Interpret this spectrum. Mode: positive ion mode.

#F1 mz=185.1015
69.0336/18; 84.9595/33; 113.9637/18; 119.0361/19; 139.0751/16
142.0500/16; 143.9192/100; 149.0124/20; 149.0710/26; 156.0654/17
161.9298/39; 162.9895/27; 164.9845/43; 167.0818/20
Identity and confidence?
Best ion formula, uncertain: C6H17O6+. This ion alone may not settle the call. Much of the strong signal is not assigned to this ion. Eluted at 1.6 min.

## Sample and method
Sample origin: Pan troglodytes
Instrument: Q Exactive
Sample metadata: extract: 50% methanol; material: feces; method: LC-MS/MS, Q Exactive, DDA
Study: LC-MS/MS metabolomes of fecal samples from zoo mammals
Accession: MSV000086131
